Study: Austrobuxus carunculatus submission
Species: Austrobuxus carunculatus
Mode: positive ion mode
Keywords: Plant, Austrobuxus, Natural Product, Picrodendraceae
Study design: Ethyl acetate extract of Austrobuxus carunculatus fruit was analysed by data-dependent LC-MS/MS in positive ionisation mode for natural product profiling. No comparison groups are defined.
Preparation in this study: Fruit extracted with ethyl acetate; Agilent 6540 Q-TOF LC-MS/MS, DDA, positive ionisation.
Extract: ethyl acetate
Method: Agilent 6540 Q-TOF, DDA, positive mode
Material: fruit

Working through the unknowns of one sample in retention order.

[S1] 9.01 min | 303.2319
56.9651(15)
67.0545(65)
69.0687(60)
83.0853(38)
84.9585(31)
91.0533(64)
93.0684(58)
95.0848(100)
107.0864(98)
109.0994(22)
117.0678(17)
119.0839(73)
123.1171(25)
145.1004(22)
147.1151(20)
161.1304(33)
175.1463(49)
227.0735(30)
The ion is C20H31O2+.

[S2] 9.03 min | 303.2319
56.9579(13)
58.0638(97)
81.0706(98) [C6H9+]
93.0689(100) [C7H9+]
95.0854(11) [C7H11+]
105.0700(98) [C8H9+ loss of C12H22O2]
111.0135(48)
121.1014(61) [C9H13+ loss of C11H18O2]
127.0564(97)
134.0103(9)
147.1171(29) [C11H15+ loss of C9H16O2]
161.1310(38)
210.0510(18)
295.1048(20)
Ion C20H31O2+, likely [M+H]+ of C20H30O2; structure open.
Ranked candidates for C20H30O2 [M+H]+: Stenbolone, CC1=CC2(C)C(CCC3C2CCC2(C)C(O)CCC32)CC1=O: 21%; Methyl-1-testosterone, CC12C=CC(=O)CC1CCC1C2CCC2(C)C1CCC2(C)O: 9%; Metenolone, CC1=CC(=O)CC2CCC3C4CCC(O)C4(C)CCC3C12C: 6%; not listed: 64%

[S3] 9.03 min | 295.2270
55.0178(83) [C3H3O+]
57.0684(94)
67.0527(46)
71.0458(21)
79.0555(48)
81.0329(54) [C5H5O+]
81.0693(40) [C6H9+]
83.0860(27) [C6H11+]
91.0525(34)
109.0283(9) [C6H5O2+ loss of C12H26O]
109.1015(70) [C8H13+ loss of C10H18O3]
116.0630(81)
121.1013(100) [C9H13+ loss of C9H18O3]
121.1339(5)
121.1495(2)
151.1095(21)
Ion C18H31O3+, likely [M+H]+ of C18H30O3; structure open.

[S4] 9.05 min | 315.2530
55.0536(87) [C4H7+]
57.0684(40)
67.0538(100) [C5H7+]
69.0697(49) [C5H9+]
79.0533(70) [C6H7+]
81.0693(53) [C6H9+]
83.0495(30) [C5H7O+]
93.0697(23) [C7H9+]
95.0846(27) [C7H11+]
97.0658(34)
109.1008(19) [C8H13+]
121.1004(7) [C9H13+ loss of C9H22O4]
135.1186(20)
136.1255(5)
137.0951(25) [C9H13O+ loss of C9H22O3]
149.1310(10)
179.1454(7)
195.0278(10)
Ion C18H35O4+, likely [M+H]+ of C18H34O4; structure open. Class: Fatty Acyls.

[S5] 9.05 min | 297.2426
55.0532(23) [C4H7+]
57.0694(100) [C4H9+]
67.0555(68)
77.0391(44) [C6H5+]
81.0697(94) [C6H9+]
83.0487(2)
93.0694(84) [C7H9+]
93.0907(3)
102.0691(6)
107.0870(55)
109.1002(43) [C8H13+ loss of C10H20O3]
112.9664(37)
140.9105(16)
157.0488(39)
223.1474(45)
239.0716(5)
253.0913(12)
Ion C18H33O3+, likely [M+H]+ of C18H32O3; structure open.

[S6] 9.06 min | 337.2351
55.0531(62)
55.0757(2)
57.0337(39) [C3H5O+]
79.0538(22) [C6H7+]
91.0532(100) [C7H7+]
93.0682(61)
95.0853(73) [C7H11+]
97.0663(18)
108.0879(38)
109.1009(36) [C8H13+]
119.0850(28) [C9H11+]
123.0028(52)
183.1155(24)
Ion C18H34NaO4+, likely [M+Na]+ of C18H34O4; structure open. Another ion of the same compound would help confirm this.

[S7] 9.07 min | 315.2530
55.0541(56) [C4H7+]
57.0700(15) [C4H9+]
59.0498(18) [C3H7O+]
67.0533(100) [C5H7+]
69.0332(33) [C4H5O+]
69.0698(28) [C5H9+]
71.0842(44)
79.0539(33) [C6H7+]
81.0706(68) [C6H9+]
83.0842(81)
93.0684(22)
95.0856(34) [C7H11+]
97.1008(34) [C7H13+]
105.0698(29) [C8H9+]
107.0844(74) [C8H11+]
117.0688(17) [C9H9+ loss of C9H26O4]
122.0682(28)
175.0432(15)
Ion C18H35O4+, likely [M+H]+ of C18H34O4; structure open. A better scan would help confirm this.
Ranked candidates for C18H34O4 [M+H]+: Dibutyl sebacate, CCCCOC(=O)CCCCCCCCC(=O)OCCCC: 19%; not listed: 81%

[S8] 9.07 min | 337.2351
55.0551(51) [C4H7+]
65.0384(72) [C5H5+]
79.0539(100) [C6H7+]
93.0713(64)
97.1016(41) [C7H13+]
135.1183(25)
137.0015(20)
259.0951(69)
259.1477(2)
273.9782(8)
299.9900(13)
317.3632(12)
Ion C18H34NaO4+, likely [M+Na]+ of C18H34O4; structure open. Another ion of the same compound would help confirm this.
